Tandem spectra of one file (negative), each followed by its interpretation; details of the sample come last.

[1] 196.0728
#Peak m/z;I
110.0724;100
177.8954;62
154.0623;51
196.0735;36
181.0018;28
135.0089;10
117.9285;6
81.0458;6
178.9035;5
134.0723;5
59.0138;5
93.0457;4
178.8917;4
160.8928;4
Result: Likely N-Acetylhistidine, CC(=O)NC(Cc1cnc[nH]1)C(=O)O (C8H11N3O3, [M-H]-). Likely class: Carboxylic acids and derivatives. Estimated probability 0.72. RT = 328 s CE 40.
Peaks: 196.0735: precursor | 154.0623: C6H8N3O2- (C2H2O lost) | 134.0723: C7H8N3- (CH2O3 lost) | 110.0724: C5H8N3- (C3H2O3 lost) | 81.0458: C4H5N2- | 59.0138: C2H3O2- acetate or sugar cross-ring ion
Candidates for C8H11N3O3 [M-H]-, with the chance of each: N-Acetylhistidine, CC(=O)NC(Cc1cnc[nH]1)C(=O)O 0.72 | 2-acetamido-3-(1H-imidazol-2-yl)propanoic acid, CC(=O)NC(Cc1ncc[nH]1)C(=O)O (in silico) 0.04 | 3-(1-acetylimidazol-2-yl)-2-aminopropanoic acid, CC(=O)n1ccnc1CC(N)C(=O)O 0.03 | other 0.21

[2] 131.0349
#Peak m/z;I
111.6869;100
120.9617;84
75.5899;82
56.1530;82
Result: Best ion formula, uncertain: C5H7O4-. This ion alone may not settle the call. Some main peaks are unassigned, so the spectrum may be mixed. RT = 321 s CE 40.

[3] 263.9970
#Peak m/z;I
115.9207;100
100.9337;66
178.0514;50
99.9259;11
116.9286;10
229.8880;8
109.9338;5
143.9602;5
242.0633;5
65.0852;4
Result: Likely inorganic or metal-containing ion. Estimated probability 0.80. RT = 326 s CE 40.

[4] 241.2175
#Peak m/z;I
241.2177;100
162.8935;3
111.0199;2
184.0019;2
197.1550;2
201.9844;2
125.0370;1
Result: Best ion formula, uncertain: C15H29O2-. RT = 326 s CE 40.

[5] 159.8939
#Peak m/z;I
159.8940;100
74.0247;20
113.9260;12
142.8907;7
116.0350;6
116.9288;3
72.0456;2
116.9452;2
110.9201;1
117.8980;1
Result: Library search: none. Formula: undetermined. RT = 320 s CE 40.

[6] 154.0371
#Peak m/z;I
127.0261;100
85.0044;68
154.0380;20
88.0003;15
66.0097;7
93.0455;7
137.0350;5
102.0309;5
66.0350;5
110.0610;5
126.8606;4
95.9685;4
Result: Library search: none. Formula: undetermined. Losses from the precursor: HCN to 127.0261. The spectrum may be mixed. RT = 325 s CE 40.

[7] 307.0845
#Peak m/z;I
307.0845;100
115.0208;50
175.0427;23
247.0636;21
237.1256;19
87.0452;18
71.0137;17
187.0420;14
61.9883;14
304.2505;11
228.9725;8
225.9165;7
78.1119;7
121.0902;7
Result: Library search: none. Formula: undetermined. Losses from the precursor: C2H4O2 to 247.0636, C5H8O4 to 175.0427. RT = 322 s CE 40.

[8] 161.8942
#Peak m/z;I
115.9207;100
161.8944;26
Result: Likely inorganic or metal-containing ion. Estimated probability 0.80. The spectrum may be mixed. RT = 322 s CE 40.

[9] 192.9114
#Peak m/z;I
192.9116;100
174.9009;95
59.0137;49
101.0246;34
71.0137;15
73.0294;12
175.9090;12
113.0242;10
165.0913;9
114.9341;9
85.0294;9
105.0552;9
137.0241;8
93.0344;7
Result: Likely inorganic or metal-containing ion. A better scan would help confirm this. Estimated probability 0.78. The spectrum may be mixed. RT = 323 s CE 40.

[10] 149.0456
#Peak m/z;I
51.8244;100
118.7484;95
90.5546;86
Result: Best ion formula, uncertain: C5H9O5-. This ion alone may not settle the call. RT = 323 s CE 40.

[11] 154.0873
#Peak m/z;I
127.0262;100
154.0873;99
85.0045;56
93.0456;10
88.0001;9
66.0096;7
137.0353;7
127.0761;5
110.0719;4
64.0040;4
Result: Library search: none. Formula: undetermined. RT = 320 s CE 40.

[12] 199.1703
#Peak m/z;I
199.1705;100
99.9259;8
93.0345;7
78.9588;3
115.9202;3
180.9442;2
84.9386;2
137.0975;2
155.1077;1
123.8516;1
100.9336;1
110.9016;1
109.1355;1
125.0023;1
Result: Ion formula C12H23O2-; adduct and structure open. RT = 321 s CE 40.

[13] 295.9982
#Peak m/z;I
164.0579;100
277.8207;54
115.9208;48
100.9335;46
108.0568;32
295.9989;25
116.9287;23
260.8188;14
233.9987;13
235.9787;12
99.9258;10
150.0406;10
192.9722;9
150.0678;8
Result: Likely inorganic or metal-containing ion. Estimated probability 0.80. RT = 328 s CE 40.

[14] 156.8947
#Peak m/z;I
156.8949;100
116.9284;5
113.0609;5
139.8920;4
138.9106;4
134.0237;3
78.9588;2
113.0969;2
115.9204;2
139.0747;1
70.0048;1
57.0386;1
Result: Likely inorganic or metal-containing ion. Estimated probability 0.80. The spectrum may be mixed. RT = 319 s CE 40.

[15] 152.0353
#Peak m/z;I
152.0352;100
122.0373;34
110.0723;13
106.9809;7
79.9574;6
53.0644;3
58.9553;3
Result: Best ion formula, uncertain: C7H6NO3-. This spectrum alone may not be enough to confirm it. RT = 324 s CE 40.

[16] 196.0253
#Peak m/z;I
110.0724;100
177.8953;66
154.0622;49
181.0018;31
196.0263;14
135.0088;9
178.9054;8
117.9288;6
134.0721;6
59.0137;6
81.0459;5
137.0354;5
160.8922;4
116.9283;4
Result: Ion formula C8H6NO5-; adduct and structure open. Some main peaks are unassigned, so the spectrum may be mixed. The spectrum may be mixed. RT = 327 s CE 40.

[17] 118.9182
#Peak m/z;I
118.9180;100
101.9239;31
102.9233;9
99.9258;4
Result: Likely inorganic or metal-containing ion. Estimated probability 0.80. The spectrum may be mixed. RT = 327 s CE 40.

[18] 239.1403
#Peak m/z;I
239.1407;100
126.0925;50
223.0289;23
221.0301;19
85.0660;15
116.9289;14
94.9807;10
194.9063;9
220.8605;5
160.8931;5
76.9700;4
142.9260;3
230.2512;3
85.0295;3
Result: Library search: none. Formula: undetermined. RT = 325 s CE 40.

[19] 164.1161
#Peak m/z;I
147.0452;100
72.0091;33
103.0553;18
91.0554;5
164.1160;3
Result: Best ion formula, uncertain: C11H15O-. The selected precursor is its M+1 isotope peak. The spectrum may be mixed. RT = 326 s CE 40.

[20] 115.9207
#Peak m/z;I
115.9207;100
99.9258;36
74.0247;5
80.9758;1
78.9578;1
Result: Likely inorganic or metal-containing ion. Estimated probability 0.65. RT = 325 s CE 40.

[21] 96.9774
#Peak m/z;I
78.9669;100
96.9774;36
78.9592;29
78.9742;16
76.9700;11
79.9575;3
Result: Likely inorganic or metal-containing ion. Estimated probability 0.80. The spectrum may be mixed. RT = 327 s CE 40.

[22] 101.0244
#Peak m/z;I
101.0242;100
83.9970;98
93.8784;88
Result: Ion formula C4H5O3-; adduct and structure open. A better scan would help confirm this. The spectrum may be mixed. RT = 324 s CE 40.

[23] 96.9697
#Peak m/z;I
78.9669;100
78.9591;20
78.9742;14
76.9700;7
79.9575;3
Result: Likely inorganic or metal-containing ion. Estimated probability 0.80. The spectrum may be mixed. RT = 321 s CE 40.

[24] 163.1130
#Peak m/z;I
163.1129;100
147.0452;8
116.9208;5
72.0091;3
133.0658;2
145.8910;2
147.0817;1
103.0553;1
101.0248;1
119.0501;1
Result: Likely formula C11H16O ([M-H]-, ion C11H15O-). RT = 323 s CE 40.

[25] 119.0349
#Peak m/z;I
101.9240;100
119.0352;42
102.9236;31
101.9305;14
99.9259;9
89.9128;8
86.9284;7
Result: Likely inorganic or metal-containing ion. Estimated probability 0.80. The spectrum may be mixed. RT = 324 s CE 40.

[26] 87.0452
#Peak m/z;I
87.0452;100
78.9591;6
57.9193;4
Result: Best ion formula, uncertain: C4H7O2-. Possibly formed in the source. RT = 323 s CE 40.

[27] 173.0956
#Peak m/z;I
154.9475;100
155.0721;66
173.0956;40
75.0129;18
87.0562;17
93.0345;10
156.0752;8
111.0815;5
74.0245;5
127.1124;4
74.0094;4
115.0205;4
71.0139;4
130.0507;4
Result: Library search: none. Formula: undetermined. The spectrum may be mixed. RT = 326 s CE 40.

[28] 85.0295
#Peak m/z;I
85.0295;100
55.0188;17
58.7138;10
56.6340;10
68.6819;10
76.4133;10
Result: Ion formula C4H5O2-; adduct and structure open. A better scan would help confirm this. RT = 323 s CE 40.

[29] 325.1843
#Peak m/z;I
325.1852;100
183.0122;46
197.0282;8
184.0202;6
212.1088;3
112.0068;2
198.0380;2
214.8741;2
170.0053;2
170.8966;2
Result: Tentatively 4-dodecan-6-ylbenzenesulfonic acid, CCCCCCC(CCCCC)c1ccc(S(=O)(=O)O)cc1 or a related isomer (C18H30O3S, [M-H]-). Likely class: Benzene and substituted derivatives. Estimated probability 0.52. RT = 323 s CE 40.
Peaks: 325.1852: precursor | 197.0282: C9H9O3S- | 184.0202: C8H8O3S-• | 183.0122: C8H7O3S-
Candidates for C18H30O3S [M-H]-, with the chance of each: 4-dodecan-3-ylbenzenesulfonic acid, CCCCCCCCCC(CC)c1ccc(S(=O)(=O)O)cc1 0.30 | 4-dodecan-2-ylbenzenesulfonic acid, CCCCCCCCCCC(C)c1ccc(S(=O)(=O)O)cc1 0.09 | 4-dodecan-6-ylbenzenesulfonic acid, CCCCCCC(CCCCC)c1ccc(S(=O)(=O)O)cc1 0.03 | 4-(4,6,8-trimethylnonan-3-yl)benzenesulfonic acid, CCC(c1ccc(S(=O)(=O)O)cc1)C(C)CC(C)CC(C)C 0.03 | other 0.55

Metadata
Instrument: Thermo Q Exactive HF-X Orbitrap
Method: negative ion data-dependent MS/MS
Run type: pooled QC
Sample: material: Blood (serum); chromatography: HILIC; SeQuant ZIC- pHILIC (150 x 2.1mm,5um)
Study: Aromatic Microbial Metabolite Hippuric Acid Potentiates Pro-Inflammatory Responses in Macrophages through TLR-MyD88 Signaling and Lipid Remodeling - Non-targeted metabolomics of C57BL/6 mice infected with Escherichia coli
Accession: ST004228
